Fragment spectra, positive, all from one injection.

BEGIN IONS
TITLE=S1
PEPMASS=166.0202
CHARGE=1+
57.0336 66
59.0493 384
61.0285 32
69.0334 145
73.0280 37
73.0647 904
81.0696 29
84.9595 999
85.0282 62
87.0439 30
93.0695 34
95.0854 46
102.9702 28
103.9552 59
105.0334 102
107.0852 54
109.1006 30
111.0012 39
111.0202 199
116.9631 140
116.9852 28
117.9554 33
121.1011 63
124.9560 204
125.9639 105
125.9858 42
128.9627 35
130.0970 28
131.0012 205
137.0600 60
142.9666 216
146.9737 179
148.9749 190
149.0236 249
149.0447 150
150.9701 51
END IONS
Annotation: Not annotated. It comes off at 1.4 min.

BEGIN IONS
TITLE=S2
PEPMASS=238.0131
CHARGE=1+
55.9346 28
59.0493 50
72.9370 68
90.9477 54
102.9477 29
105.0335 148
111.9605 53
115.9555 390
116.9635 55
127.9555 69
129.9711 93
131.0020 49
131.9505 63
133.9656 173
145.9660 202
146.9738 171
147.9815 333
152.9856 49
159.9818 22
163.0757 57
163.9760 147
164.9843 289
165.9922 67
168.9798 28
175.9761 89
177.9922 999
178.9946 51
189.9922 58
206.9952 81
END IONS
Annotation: Reads as inorganic or metal-containing ion. It comes off at 1.4 min.

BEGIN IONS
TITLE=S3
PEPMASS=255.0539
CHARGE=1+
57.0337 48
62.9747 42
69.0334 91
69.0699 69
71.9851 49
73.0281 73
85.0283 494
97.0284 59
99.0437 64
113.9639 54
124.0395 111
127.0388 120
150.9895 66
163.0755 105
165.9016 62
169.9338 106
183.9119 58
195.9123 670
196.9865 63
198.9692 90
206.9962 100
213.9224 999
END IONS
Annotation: Low-mass fragments fit 73.0281 C3H5O2+, 69.0699 C5H9+. It comes off at 1.4 min.

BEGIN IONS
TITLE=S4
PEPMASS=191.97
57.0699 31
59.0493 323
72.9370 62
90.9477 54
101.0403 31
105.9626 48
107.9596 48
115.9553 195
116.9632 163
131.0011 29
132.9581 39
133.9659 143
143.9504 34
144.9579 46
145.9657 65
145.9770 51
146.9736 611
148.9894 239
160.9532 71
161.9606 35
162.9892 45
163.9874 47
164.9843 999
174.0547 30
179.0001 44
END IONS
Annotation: Reads as inorganic or metal-containing ion. It comes off at 1.4 min.

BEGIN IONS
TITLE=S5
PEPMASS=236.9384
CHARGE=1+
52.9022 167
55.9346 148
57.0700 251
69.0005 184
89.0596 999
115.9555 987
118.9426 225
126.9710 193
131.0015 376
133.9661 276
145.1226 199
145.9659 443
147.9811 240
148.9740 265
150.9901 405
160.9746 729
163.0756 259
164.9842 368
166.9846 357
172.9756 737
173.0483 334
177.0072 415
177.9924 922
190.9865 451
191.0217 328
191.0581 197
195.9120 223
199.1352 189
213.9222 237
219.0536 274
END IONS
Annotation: Unassigned. It comes off at 1.5 min.

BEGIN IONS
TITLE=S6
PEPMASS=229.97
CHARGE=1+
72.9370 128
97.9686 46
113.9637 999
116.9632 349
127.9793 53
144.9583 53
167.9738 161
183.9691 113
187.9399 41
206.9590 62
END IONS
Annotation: Unknown. It comes off at 1.6 min.

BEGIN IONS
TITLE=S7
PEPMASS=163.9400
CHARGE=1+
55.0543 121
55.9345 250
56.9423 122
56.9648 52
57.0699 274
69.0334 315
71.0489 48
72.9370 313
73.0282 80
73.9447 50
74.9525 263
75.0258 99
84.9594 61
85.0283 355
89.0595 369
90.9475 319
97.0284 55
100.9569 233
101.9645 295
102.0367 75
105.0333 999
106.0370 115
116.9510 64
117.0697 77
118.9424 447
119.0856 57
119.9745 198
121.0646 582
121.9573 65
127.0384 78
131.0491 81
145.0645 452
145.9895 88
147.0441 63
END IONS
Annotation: Reads as inorganic or metal-containing ion. It comes off at 1.6 min.

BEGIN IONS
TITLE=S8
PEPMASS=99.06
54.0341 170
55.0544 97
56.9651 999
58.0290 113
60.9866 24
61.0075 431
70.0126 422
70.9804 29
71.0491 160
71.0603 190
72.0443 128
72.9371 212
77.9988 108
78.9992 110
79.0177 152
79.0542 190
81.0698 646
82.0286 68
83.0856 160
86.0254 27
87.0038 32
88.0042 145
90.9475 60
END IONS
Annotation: Unknown. It comes off at 1.7 min.

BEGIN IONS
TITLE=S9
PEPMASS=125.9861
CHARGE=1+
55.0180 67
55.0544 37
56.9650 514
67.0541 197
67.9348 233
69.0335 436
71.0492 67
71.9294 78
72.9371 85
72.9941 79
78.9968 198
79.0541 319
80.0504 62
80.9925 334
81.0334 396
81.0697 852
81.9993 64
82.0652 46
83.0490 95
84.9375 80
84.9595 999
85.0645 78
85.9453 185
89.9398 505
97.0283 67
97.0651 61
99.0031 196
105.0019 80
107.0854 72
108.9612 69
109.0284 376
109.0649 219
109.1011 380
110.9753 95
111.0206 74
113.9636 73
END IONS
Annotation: Unknown. It comes off at 1.7 min.

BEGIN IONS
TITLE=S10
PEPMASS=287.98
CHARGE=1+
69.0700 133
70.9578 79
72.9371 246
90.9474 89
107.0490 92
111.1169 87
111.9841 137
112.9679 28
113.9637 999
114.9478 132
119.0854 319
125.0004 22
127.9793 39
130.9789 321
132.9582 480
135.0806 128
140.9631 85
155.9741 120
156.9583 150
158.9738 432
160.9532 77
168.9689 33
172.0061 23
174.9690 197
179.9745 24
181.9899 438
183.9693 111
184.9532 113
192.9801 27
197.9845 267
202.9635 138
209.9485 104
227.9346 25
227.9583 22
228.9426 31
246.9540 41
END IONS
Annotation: Reads as inorganic or metal-containing ion. It comes off at 1.8 min.

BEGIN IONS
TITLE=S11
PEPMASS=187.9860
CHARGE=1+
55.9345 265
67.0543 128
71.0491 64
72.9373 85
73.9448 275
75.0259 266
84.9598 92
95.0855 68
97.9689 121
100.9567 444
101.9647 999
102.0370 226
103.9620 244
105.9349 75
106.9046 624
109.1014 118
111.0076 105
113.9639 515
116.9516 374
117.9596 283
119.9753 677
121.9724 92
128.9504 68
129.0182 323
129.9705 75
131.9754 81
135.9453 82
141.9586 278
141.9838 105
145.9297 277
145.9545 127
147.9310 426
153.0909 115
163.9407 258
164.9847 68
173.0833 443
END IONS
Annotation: Reads as inorganic or metal-containing ion. It comes off at 1.9 min.

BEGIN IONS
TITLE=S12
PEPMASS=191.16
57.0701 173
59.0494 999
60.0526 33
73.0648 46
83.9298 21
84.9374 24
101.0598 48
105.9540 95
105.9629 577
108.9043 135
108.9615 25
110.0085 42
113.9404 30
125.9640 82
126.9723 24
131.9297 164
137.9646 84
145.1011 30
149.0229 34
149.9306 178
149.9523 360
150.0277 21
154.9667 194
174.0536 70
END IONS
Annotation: Low-mass fragments fit 57.0701 C4H9+. It comes off at 2.0 min.

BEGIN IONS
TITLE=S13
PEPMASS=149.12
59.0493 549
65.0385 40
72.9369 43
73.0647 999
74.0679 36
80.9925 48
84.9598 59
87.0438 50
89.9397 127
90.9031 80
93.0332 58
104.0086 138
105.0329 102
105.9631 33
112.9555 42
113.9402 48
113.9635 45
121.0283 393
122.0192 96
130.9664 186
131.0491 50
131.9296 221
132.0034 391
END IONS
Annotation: No confident match or formula. It comes off at 2.1 min.

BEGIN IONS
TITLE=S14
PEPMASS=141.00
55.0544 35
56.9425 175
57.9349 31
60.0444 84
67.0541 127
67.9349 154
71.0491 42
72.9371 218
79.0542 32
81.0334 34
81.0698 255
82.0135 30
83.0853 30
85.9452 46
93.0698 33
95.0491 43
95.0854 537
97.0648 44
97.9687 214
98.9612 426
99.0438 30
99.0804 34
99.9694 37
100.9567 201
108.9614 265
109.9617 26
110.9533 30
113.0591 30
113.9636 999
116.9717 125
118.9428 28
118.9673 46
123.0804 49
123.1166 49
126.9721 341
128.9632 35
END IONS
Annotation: Reads as inorganic or metal-containing ion. It comes off at 2.2 min.

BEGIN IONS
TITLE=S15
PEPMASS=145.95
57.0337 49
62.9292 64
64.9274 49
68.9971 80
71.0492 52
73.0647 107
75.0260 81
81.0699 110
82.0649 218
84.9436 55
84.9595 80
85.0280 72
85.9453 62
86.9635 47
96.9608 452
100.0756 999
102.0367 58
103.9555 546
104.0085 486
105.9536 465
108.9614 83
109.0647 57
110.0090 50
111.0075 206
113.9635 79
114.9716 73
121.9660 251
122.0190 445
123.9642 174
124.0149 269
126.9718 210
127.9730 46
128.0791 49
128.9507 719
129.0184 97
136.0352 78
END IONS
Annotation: Reads as inorganic or metal-containing ion. It comes off at 2.2 min.

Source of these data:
Organisms in the study include: Bacteria, Fungi
Acquired on: Q Exactive Plus
Study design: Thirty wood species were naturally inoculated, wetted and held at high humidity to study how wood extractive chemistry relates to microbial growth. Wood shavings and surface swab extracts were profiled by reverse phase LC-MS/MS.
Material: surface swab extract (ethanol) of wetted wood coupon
Method: reverse phase LC-MS/MS, Q Exactive Plus
Extract: ethanol swab extract
Dataset: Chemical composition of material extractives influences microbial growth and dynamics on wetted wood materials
